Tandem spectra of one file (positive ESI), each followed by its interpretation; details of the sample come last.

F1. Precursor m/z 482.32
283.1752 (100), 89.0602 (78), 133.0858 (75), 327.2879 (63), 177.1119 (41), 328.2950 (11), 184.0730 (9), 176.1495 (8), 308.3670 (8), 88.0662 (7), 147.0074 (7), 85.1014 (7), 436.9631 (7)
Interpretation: Low-mass fragments fit 133.0858 C6H13O3+, 89.0602 C4H9O2+, 85.1014 C6H13+. Commonly read as 133.0858 (polyethylene glycol unit), 89.0602 (polyethylene glycol unit), though other structures fit. Retention 22.4 min.

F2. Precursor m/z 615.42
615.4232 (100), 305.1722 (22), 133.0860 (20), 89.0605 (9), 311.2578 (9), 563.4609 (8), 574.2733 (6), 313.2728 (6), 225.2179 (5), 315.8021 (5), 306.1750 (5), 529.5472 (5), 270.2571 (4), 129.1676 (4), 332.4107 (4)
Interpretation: Low-mass fragments fit 133.0860 C6H13O3+, 89.0605 C4H9O2+. Commonly read as 133.0860 (polyethylene glycol unit), 89.0605 (polyethylene glycol unit), though other structures fit. Retention 22.4 min.

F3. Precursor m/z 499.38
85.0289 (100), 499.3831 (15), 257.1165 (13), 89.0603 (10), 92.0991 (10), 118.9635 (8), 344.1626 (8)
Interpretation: Low-mass fragments fit 89.0603 C4H9O2+, 85.0289 C4H5O2+. Retention 22.4 min.

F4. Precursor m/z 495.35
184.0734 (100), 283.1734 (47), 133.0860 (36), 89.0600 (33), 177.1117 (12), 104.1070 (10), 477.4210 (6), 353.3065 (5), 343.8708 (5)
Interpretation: Low-mass fragments fit 133.0860 C6H13O3+, 104.1070 C5H14NO+, 89.0600 C4H9O2+. Commonly read as 133.0860 (polyethylene glycol unit), 89.0600 (polyethylene glycol unit), though other structures fit. Retention 22.5 min.

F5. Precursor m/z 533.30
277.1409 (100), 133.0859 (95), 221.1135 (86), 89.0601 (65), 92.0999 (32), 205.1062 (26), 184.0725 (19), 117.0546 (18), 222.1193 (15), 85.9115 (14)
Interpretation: Low-mass fragments fit 133.0859 C6H13O3+, 117.0546 C5H9O3+, 89.0601 C4H9O2+. Commonly read as 133.0859 (polyethylene glycol unit), 89.0601 (polyethylene glycol unit), though other structures fit. Retention 22.6 min.

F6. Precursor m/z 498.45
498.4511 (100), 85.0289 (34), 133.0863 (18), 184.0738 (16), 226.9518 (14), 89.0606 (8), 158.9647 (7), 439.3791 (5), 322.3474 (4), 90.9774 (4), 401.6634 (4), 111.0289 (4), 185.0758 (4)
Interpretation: Low-mass fragments fit 133.0863 C6H13O3+, 85.0289 C4H5O2+. Commonly read as 133.0863 (polyethylene glycol unit), though other structures fit. Retention 22.6 min.

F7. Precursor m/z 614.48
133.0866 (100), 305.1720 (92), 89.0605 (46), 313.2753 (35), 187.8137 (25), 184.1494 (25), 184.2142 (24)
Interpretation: Low-mass fragments fit 133.0866 C6H13O3+, 89.0605 C4H9O2+. Commonly read as 133.0866 (polyethylene glycol unit), 89.0605 (polyethylene glycol unit), though other structures fit. Retention 22.6 min.

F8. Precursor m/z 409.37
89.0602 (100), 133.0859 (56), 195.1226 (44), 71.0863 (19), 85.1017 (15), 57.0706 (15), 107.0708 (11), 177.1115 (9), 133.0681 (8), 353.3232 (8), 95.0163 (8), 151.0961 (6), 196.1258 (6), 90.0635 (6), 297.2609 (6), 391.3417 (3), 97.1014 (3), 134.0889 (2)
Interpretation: Low-mass fragments fit 133.0859 C6H13O3+, 107.0708 C4H11O3+, 89.0602 C4H9O2+, 85.1017 C6H13+, 71.0863 C5H11+. Commonly read as 133.0859 (polyethylene glycol unit), 89.0602 (polyethylene glycol unit), though other structures fit. Retention 22.7 min.

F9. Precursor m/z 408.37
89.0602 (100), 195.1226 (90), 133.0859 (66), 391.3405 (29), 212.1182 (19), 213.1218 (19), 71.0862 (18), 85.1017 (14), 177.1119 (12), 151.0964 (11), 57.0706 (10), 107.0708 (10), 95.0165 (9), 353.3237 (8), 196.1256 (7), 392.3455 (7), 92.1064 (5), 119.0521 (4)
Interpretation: Low-mass fragments fit 133.0859 C6H13O3+, 107.0708 C4H11O3+, 89.0602 C4H9O2+, 85.1017 C6H13+, 71.0862 C5H11+. Commonly read as 133.0859 (polyethylene glycol unit), 89.0602 (polyethylene glycol unit), though other structures fit. Retention 22.7 min.

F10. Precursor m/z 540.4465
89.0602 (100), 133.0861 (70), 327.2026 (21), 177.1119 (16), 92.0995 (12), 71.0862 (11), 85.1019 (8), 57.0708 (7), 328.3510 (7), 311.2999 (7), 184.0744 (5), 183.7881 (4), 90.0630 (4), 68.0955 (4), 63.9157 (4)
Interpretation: Low-mass fragments fit 133.0861 C6H13O3+, 89.0602 C4H9O2+, 85.1019 C6H13+, 71.0862 C5H11+. Commonly read as 133.0861 (polyethylene glycol unit), 89.0602 (polyethylene glycol unit), though other structures fit. Retention 22.7 min.

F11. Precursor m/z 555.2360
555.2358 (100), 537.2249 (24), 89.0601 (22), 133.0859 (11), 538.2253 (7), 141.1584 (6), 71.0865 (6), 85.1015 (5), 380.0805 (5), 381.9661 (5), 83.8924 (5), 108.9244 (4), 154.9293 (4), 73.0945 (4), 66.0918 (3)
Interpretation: Low-mass fragments fit 133.0859 C6H13O3+, 89.0601 C4H9O2+, 85.1015 C6H13+. Commonly read as 133.0859 (polyethylene glycol unit), 89.0601 (polyethylene glycol unit), though other structures fit. Retention 22.7 min.

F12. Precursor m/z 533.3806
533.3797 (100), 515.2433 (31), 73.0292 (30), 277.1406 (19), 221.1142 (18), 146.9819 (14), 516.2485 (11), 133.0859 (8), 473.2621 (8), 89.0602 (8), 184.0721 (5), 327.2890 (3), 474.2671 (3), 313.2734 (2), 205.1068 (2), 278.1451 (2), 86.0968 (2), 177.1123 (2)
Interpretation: Low-mass fragments fit 133.0859 C6H13O3+, 89.0602 C4H9O2+, 86.0968 C5H12N+, 73.0292 C3H5O2+. Commonly read as 133.0859 (polyethylene glycol unit), 89.0602 (polyethylene glycol unit), though other structures fit. Retention 22.8 min.

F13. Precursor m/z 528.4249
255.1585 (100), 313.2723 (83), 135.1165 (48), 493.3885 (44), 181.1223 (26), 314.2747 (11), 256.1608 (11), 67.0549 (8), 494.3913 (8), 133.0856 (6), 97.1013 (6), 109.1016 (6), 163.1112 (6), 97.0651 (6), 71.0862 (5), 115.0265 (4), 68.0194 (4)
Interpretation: Low-mass fragments fit 109.1016 C8H13+, 97.1013 C7H13+, 97.0651 C6H9O+, 71.0862 C5H11+, 67.0549 C5H7+. Retention 22.8 min.

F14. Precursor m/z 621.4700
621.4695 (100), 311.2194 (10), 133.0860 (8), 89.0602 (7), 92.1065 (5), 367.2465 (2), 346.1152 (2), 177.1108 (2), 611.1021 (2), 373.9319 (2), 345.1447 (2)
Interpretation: Low-mass fragments fit 133.0860 C6H13O3+, 89.0602 C4H9O2+. Commonly read as 133.0860 (polyethylene glycol unit), 89.0602 (polyethylene glycol unit), though other structures fit. Retention 22.9 min.

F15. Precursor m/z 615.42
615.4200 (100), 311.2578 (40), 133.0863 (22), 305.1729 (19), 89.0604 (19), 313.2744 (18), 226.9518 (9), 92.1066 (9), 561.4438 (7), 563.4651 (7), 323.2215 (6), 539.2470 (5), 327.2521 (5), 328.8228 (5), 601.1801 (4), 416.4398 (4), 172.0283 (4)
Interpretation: Low-mass fragments fit 133.0863 C6H13O3+, 89.0604 C4H9O2+. Commonly read as 133.0863 (polyethylene glycol unit), 89.0604 (polyethylene glycol unit), though other structures fit. Retention 23.0 min.

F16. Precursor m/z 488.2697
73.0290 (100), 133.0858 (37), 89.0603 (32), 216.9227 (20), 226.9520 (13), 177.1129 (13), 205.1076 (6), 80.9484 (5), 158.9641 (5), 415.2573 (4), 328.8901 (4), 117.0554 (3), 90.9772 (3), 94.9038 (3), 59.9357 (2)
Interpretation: Low-mass fragments fit 89.0603 C4H9O2+, 73.0290 C3H5O2+. Commonly read as 89.0603 (polyethylene glycol unit), though other structures fit. Retention 23.1 min.

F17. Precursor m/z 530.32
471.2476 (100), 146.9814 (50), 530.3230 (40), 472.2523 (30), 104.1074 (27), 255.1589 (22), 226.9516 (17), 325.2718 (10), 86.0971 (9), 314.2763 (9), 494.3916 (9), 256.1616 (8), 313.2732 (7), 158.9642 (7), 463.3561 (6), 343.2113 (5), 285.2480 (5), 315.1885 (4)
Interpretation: Low-mass fragments fit 104.1074 C5H14NO+, 86.0971 C5H12N+. Commonly read as 104.1074 (choline), though other structures fit. Retention 23.1 min.

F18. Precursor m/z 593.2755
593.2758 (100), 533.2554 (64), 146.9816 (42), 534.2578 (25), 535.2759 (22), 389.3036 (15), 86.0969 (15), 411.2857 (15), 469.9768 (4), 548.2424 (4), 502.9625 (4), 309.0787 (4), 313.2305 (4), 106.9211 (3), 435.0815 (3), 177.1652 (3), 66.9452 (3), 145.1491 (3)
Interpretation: Low-mass fragments fit 86.0969 C5H12N+. Commonly read as 86.0969 (leucine or isoleucine immonium), though other structures fit. Retention 23.1 min.

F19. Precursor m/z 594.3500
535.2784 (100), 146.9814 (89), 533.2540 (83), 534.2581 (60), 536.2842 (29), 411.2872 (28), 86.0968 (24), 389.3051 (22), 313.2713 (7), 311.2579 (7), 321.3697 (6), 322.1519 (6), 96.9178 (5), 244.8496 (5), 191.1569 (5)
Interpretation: Low-mass fragments fit 86.0968 C5H12N+. Commonly read as 86.0968 (leucine or isoleucine immonium), though other structures fit. Retention 23.1 min.

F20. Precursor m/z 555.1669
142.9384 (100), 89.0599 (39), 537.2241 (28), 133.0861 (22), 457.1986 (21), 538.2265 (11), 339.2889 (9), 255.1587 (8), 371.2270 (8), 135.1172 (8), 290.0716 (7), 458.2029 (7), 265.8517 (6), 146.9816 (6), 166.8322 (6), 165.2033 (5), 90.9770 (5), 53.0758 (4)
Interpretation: Low-mass fragments fit 135.1172 C10H15+, 133.0861 C6H13O3+, 89.0599 C4H9O2+. Commonly read as 133.0861 (polyethylene glycol unit), 89.0599 (polyethylene glycol unit), though other structures fit. Retention 23.2 min.

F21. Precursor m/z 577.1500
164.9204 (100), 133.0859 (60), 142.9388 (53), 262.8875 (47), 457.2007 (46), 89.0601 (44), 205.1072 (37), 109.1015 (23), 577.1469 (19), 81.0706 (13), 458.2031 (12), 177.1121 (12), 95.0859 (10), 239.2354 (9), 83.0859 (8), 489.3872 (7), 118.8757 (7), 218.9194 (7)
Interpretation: Low-mass fragments fit 133.0859 C6H13O3+, 109.1015 C8H13+, 95.0859 C7H11+, 89.0601 C4H9O2+, 83.0859 C6H11+, 81.0706 C6H9+. Commonly read as 133.0859 (polyethylene glycol unit), 89.0601 (polyethylene glycol unit), though other structures fit. Retention 23.2 min.

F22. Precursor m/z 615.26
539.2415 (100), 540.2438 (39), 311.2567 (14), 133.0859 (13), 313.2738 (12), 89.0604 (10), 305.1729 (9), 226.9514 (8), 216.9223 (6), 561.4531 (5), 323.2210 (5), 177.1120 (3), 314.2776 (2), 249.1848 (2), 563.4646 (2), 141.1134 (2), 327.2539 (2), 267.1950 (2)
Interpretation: Low-mass fragments fit 133.0859 C6H13O3+, 89.0604 C4H9O2+. Retention 23.2 min.

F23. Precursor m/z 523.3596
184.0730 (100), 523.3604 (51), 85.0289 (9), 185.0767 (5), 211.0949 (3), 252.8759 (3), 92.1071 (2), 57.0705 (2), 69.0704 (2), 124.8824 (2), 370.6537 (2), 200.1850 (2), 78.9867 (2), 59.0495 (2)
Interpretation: Low-mass fragments fit 85.0289 C4H5O2+. Retention 23.2 min.

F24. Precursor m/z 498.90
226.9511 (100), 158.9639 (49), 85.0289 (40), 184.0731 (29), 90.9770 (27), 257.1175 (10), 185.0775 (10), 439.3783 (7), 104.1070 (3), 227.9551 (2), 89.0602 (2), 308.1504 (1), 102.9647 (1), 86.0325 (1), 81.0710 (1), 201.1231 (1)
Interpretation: Likely inorganic or metal-containing ion. Estimated probability 0.80. Retention 23.3 min.

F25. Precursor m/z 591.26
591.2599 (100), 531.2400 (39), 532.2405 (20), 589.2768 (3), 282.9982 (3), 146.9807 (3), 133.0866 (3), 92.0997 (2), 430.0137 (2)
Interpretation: Low-mass fragments fit 133.0866 C6H13O3+. Retention 23.3 min.

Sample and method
Organism or sample type: Theonella swinhoei
Acquired on: Q Exactive
Preparation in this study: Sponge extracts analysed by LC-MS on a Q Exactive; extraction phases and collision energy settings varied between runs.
Material: sponge tissue
Dataset: Theonella swinhoei (white chemotype)
Accession: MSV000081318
